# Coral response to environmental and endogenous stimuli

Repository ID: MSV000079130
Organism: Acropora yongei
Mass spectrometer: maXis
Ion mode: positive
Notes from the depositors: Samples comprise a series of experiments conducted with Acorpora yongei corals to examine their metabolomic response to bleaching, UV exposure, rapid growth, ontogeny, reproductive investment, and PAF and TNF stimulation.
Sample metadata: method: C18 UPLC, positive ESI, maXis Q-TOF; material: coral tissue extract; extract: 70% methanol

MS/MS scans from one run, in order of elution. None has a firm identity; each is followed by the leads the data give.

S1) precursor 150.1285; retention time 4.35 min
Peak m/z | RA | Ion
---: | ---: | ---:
91.0504 | 3 | 
93.0726 | 3 | 
102.0014 | 3 | 
106.0662 | 8 | C7H8N+
107.0728 | 5 | 
108.0770 | 2 | 
109.1035 | 2 | 
115.0572 | 2 | 
118.0609 | 2 | 
119.0664 | 4 | 
120.0810 | 20 | C8H10N+
121.0835 | 4 | 
122.0205 | 3 | 
122.0963 | 4 | C8H12N+
133.0876 | 3 | 
134.0950 | 52 | C9H12N+
134.8340 | 2 | 
135.1036 | 100 | 
135.1735 | 2 | 
136.1045 | 9 | 
136.1448 | 1 | 
136.1773 | 1 | 
136.9424 | 1 | 
137.1137 | 1 | 
148.1143 | 3 | 
150.1280 | 15 | C10H16N+ precursor
Interpretation: Ion formula probably C10H16N+. A better scan would help confirm this.

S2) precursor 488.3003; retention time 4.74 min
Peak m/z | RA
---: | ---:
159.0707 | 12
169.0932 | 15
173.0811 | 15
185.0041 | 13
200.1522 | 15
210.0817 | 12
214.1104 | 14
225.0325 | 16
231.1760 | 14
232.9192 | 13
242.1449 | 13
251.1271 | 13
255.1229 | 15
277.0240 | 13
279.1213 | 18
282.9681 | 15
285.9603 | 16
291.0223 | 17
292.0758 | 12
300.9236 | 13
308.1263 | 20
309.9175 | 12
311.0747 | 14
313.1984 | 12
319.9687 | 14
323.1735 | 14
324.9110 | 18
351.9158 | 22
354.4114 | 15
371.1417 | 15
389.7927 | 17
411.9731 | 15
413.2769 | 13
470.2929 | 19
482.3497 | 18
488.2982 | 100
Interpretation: Ion formula probably C26H43NNaO6+. A better scan would help confirm this.

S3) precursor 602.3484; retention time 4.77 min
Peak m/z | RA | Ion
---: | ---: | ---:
95.0857 | 10 | C7H11+
98.9828 | 10 | H4O4P+
104.1043 | 8 | 
107.9671 | 13 | 
120.0105 | 9 | 
120.9695 | 12 | C2H2O4P+
135.0807 | 10 | C9H11O+
139.0602 | 8 | C4H11O5+
159.1132 | 10 | 
161.0950 | 9 | C11H13O+
174.1351 | 10 | 
184.0711 | 100 | C5H15NO4P+
185.0786 | 22 | C9H13O4+
211.1357 | 10 | 
251.1521 | 10 | 
321.1942 | 9 | 
327.2178 | 9 | C18H31O5+
339.1432 | 11 | 
350.1380 | 9 | C14H25NO7P+
363.1261 | 10 | 
366.3454 | 12 | 
395.4788 | 11 | 
395.8548 | 12 | 
399.2594 | 10 | 
421.2912 | 8 | 
430.2390 | 10 | 
461.1914 | 7 | C21H34O9P+
465.2391 | 9 | 
471.3329 | 13 | 
504.5045 | 10 | 
517.2522 | 7 | C25H42O9P+
526.2392 | 7 | 
537.2531 | 10 | 
578.1487 | 10 | 
582.3181 | 14 | 
584.3286 | 9 | C30H51NO8P+
Interpretation: Ion formula probably C30H53NO9P+. A better scan would help confirm this.

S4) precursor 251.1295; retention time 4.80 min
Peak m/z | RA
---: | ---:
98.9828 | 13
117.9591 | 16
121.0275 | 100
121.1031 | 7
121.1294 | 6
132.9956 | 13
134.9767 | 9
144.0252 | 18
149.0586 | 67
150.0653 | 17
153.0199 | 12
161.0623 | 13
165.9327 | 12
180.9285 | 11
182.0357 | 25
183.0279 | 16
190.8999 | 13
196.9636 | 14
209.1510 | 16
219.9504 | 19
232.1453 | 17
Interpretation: Ion formula probably C14H19O4+. A better scan would help confirm this. Much of the strong signal is not assigned to this ion.

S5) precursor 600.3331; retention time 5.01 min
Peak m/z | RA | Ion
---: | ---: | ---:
121.0968 | 7 | 
124.9975 | 8 | 
129.0708 | 7 | C10H9+
131.0864 | 7 | C10H11+
141.0768 | 7 | 
151.1109 | 12 | C10H15O+
155.0332 | 7 | C7H7O4+
155.1082 | 14 | C9H15O2+
157.0967 | 6 | 
159.1162 | 6 | C12H15+
169.0469 | 6 | 
173.1285 | 6 | 
178.9959 | 8 | 
184.0731 | 100 | C5H15NO4P+
203.1822 | 6 | 
233.1505 | 8 | 
249.1113 | 7 | C14H17O4+
257.2139 | 7 | 
260.0485 | 6 | 
260.9286 | 8 | 
273.1625 | 8 | 
295.1215 | 10 | 
304.2163 | 6 | 
352.9673 | 9 | 
369.2164 | 8 | C20H34O4P+
401.2726 | 6 | 
402.0091 | 7 | 
419.2625 | 7 | 
441.0984 | 7 | 
448.3927 | 7 | 
459.2032 | 7 | 
476.7982 | 7 | 
480.3337 | 9 | C27H46NO6+
510.8014 | 8 | 
545.7571 | 7 | 
568.2304 | 6 | 
Interpretation: Ion formula probably C30H51NO9P+. A better scan would help confirm this.

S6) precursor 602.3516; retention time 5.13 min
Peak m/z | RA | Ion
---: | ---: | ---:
104.1065 | 14 | C5H14NO+
109.0328 | 12 | 
109.0640 | 32 | C7H9O+
129.0684 | 14 | C10H9+
146.9781 | 13 | 
149.0069 | 15 | C4H5O6+
157.1215 | 13 | C9H17O2+
165.1238 | 16 | 
184.0719 | 100 | C5H15NO4P+
205.0557 | 17 | 
211.1419 | 17 | 
213.1593 | 13 | 
221.1358 | 15 | C10H21O5+
246.0754 | 13 | 
262.9285 | 12 | 
284.1581 | 13 | 
288.0258 | 13 | 
291.1010 | 13 | 
311.2400 | 17 | C22H31O+
326.8621 | 14 | 
344.1724 | 13 | 
367.0548 | 13 | 
377.2709 | 13 | C23H37O4+
383.2590 | 18 | 
388.0936 | 14 | 
401.2628 | 16 | C18H42O7P+
402.2601 | 13 | 
425.1527 | 16 | 
441.3739 | 15 | 
442.1059 | 13 | 
476.8934 | 20 | 
506.0891 | 19 | 
507.1417 | 17 | 
521.8074 | 13 | 
541.2561 | 13 | 
541.2932 | 13 | C28H46O8P+
Interpretation: A weak lead: PC 22:4;O, C30H52NO9P, [M+H]+. A better scan would help confirm this.

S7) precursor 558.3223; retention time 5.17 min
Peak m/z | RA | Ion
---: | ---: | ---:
93.0378 | 5 | 
104.1075 | 12 | C5H14NO+
124.9999 | 4 | C2H6O4P+
125.0595 | 5 | C7H9O2+
135.0021 | 5 | 
173.1281 | 10 | 
183.0439 | 7 | C12H7O2+
184.0732 | 100 | C5H15NO4P+
184.8280 | 6 | 
185.0766 | 7 | 
186.0775 | 6 | 
189.0893 | 5 | C12H13O2+
236.1496 | 4 | 
258.1092 | 5 | C8H21NO6P+
269.0984 | 7 | C20H13O+
272.0413 | 4 | 
293.1785 | 5 | 
302.0775 | 4 | 
302.9464 | 5 | 
311.1306 | 5 | 
360.9147 | 4 | 
368.0729 | 6 | 
370.3712 | 5 | 
377.2200 | 5 | 
386.3423 | 4 | 
399.2038 | 5 | 
402.8464 | 4 | 
423.2133 | 4 | C19H36O8P+
444.1663 | 7 | 
474.0891 | 4 | 
483.0970 | 5 | 
497.2712 | 4 | 
499.2392 | 4 | 
523.3123 | 4 | 
538.3560 | 6 | 
542.3113 | 4 | 
Interpretation: A weak lead: PC 20:4, C28H48NO8P, [M+H]+. A better scan would help confirm this.

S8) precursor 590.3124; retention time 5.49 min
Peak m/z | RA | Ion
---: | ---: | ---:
104.1096 | 7 | 
123.1218 | 6 | 
132.1012 | 10 | C6H14NO2+
137.0958 | 6 | C9H13O+
163.1500 | 7 | 
168.0904 | 6 | 
176.0865 | 6 | 
179.1419 | 11 | C12H19O+
181.1613 | 6 | 
184.0715 | 100 | C5H15NO4P+
185.0766 | 17 | 
190.1333 | 6 | 
203.1390 | 6 | 
260.0638 | 7 | 
265.1140 | 7 | 
289.2144 | 11 | C19H29O2+
297.2132 | 6 | 
298.0201 | 6 | 
306.1592 | 6 | 
319.2390 | 7 | 
331.2603 | 16 | C22H35O2+
332.2613 | 7 | 
346.1919 | 6 | 
347.2578 | 7 | C22H35O3+
349.2701 | 14 | C22H37O3+
368.0423 | 7 | 
369.2957 | 7 | 
387.2851 | 7 | 
394.1816 | 8 | 
405.2982 | 69 | C25H41O4+
405.3587 | 6 | 
406.3048 | 16 | C21H45NO4P+
417.2162 | 6 | 
418.2886 | 10 | 
468.2611 | 22 | 
485.2578 | 8 | C28H37O7+
Interpretation: Ion C28H49NO10P+, likely [M+H]+ of C28H48NO10P; structure open. A better scan would help confirm this.
Chance of each structure for C28H48NO10P [M+H]+: 0.12 CCCCCc1oc(C=CCCCCCCCCC(=O)OCC(O)COP(=O)(O)OCC(N)C(=O)O)c(C)c1C (in silico); 0.88 other

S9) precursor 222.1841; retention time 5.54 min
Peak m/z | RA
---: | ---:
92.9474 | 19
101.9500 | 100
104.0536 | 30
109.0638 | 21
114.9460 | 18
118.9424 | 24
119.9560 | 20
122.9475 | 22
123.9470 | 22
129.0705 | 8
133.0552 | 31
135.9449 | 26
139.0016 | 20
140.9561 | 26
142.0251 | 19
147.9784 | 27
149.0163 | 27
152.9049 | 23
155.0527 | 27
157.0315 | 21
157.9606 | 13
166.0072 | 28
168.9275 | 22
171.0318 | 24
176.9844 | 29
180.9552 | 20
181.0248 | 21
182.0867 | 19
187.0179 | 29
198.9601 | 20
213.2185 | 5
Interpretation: Ion formula probably C12H25NNaO+. This ion alone may not settle the call. Much of the strong signal is not assigned to this ion.

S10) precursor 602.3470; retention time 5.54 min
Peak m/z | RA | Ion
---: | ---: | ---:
104.1060 | 7 | C5H14NO+
109.0638 | 9 | C7H9O+
124.9994 | 9 | C2H6O4P+
184.0730 | 100 | C5H15NO4P+
185.0793 | 7 | 
192.0951 | 8 | 
222.0954 | 9 | C8H16NO6+
256.0894 | 7 | 
278.1777 | 7 | C16H24NO3+
294.1813 | 8 | C13H29NO4P+
299.1103 | 6 | 
309.1086 | 9 | 
311.2326 | 7 | C15H36O4P+
325.2122 | 10 | 
333.0941 | 8 | 
340.0859 | 6 | 
342.9141 | 12 | 
348.1375 | 8 | C11H27NO9P+
355.8439 | 6 | 
370.8617 | 9 | 
388.8740 | 7 | 
389.2277 | 7 | 
389.8279 | 7 | 
394.1028 | 7 | 
395.1980 | 8 | C21H32O5P+
397.1746 | 9 | C20H30O6P+
407.1760 | 6 | 
414.2299 | 6 | 
441.0681 | 9 | 
446.9137 | 7 | 
468.0896 | 8 | 
483.0403 | 10 | 
506.8363 | 6 | 
515.2040 | 8 | 
565.3295 | 8 | 
583.3189 | 7 | 
Interpretation: A weak lead: PC 22:4;O, C30H52NO9P, [M+H]+.

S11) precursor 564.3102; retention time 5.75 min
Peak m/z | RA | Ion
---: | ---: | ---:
107.0510 | 9 | C7H7O+
122.0731 | 8 | 
129.0517 | 15 | C4H10NaO3+
135.0808 | 9 | C9H11O+
145.0972 | 8 | 
146.9807 | 100 | C2H5NaO4P+
159.1175 | 8 | C12H15+
164.9907 | 10 | 
173.1308 | 9 | 
184.0729 | 13 | 
197.1313 | 10 | 
221.0173 | 9 | 
234.8946 | 12 | 
240.0990 | 21 | 
240.9140 | 9 | 
261.1500 | 10 | C16H21O3+
265.1726 | 8 | 
267.1955 | 9 | 
267.2247 | 9 | 
291.0970 | 9 | 
298.0479 | 11 | 
307.1594 | 10 | 
317.1981 | 8 | 
353.1275 | 9 | 
359.2561 | 41 | 
360.2603 | 20 | 
366.0372 | 11 | 
371.1302 | 9 | 
381.2393 | 41 | 
395.4870 | 9 | 
496.8901 | 10 | 
505.2305 | 64 | C25H39NaO7P+
506.2374 | 37 | 
533.1237 | 9 | 
562.3243 | 8 | 
564.3027 | 23 | C28H48NNaO7P+ precursor
Interpretation: A weak lead: LPC 20:5, C28H48NO7P, [M+Na]+.

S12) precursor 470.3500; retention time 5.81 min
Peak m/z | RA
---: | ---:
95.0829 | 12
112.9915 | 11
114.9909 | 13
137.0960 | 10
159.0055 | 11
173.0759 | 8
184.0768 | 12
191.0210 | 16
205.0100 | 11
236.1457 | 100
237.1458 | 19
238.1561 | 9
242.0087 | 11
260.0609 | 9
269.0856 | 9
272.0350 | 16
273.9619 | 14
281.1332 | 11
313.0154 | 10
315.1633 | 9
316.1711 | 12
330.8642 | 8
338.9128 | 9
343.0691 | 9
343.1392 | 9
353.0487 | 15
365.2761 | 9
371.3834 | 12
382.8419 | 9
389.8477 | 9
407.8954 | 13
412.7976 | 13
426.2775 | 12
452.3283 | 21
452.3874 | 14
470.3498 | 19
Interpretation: Ion formula probably C26H48NO6+. A better scan would help confirm this.

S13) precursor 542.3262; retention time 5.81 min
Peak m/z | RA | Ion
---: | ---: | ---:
93.0686 | 4 | 
97.0304 | 4 | 
104.1068 | 30 | C5H14NO+
146.9812 | 4 | 
147.1131 | 5 | 
149.1331 | 5 | C11H17+
158.9653 | 5 | 
159.1159 | 4 | 
173.1283 | 5 | 
174.0302 | 4 | C6H9NO3P+
184.0733 | 100 | C5H15NO4P+
185.0770 | 16 | 
189.0922 | 4 | C12H13O2+
190.0979 | 5 | 
196.1573 | 4 | 
219.0630 | 5 | 
231.2033 | 4 | 
258.1021 | 5 | 
263.0122 | 4 | 
273.8994 | 4 | 
275.0434 | 5 | 
277.1731 | 5 | 
283.1222 | 5 | 
293.0562 | 5 | 
300.1577 | 5 | C11H27NO6P+
308.1159 | 4 | 
311.9565 | 5 | 
319.1577 | 4 | 
353.0864 | 5 | 
439.8655 | 5 | 
455.1642 | 5 | 
465.2438 | 4 | 
498.6529 | 5 | 
524.3111 | 9 | C28H47NO6P+
537.2535 | 4 | 
542.3278 | 9 | C28H49NO7P+ precursor
Interpretation: A weak lead: LPC 20:5, C28H48NO7P, [M+H]+.

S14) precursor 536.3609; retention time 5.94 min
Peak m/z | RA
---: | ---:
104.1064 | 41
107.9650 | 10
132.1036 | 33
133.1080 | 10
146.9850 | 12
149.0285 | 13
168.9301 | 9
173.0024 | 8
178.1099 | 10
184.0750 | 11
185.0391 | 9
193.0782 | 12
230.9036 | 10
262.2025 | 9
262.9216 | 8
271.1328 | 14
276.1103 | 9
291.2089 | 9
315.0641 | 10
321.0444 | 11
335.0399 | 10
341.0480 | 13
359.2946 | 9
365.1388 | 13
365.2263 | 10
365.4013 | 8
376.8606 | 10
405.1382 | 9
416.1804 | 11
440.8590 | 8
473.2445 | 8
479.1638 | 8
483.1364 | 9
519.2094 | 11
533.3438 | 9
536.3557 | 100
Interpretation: Ion formula probably C30H50NO7+. A better scan would help confirm this.

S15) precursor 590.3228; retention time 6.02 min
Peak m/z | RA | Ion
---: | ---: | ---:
104.1045 | 6 | 
108.0893 | 6 | 
117.0682 | 6 | 
131.0840 | 10 | 
146.9811 | 95 | C2H5NaO4P+
147.9823 | 10 | 
155.0116 | 7 | 
164.9913 | 7 | C2H7NaO5P+
165.0650 | 6 | 
173.0209 | 8 | 
179.1423 | 6 | 
184.0720 | 14 | 
193.1560 | 6 | C11H22NaO+
213.1494 | 7 | C12H21O3+
227.0314 | 8 | 
240.0975 | 8 | 
270.9335 | 6 | 
289.2156 | 11 | 
317.2125 | 6 | C20H29O3+
331.2670 | 17 | 
332.2825 | 6 | C18H38NO4+
335.1754 | 6 | 
349.2715 | 15 | 
385.2736 | 38 | 
385.3218 | 6 | 
386.2746 | 8 | 
387.2857 | 8 | 
405.3004 | 63 | 
406.3050 | 12 | 
407.2552 | 28 | 
408.2561 | 21 | 
408.4195 | 6 | 
429.2662 | 7 | 
474.3024 | 6 | 
531.2465 | 100 | C27H41NaO7P+
532.2536 | 25 | 
Interpretation: A weak lead: LPC 22:6, C30H50NO7P, [M+Na]+.
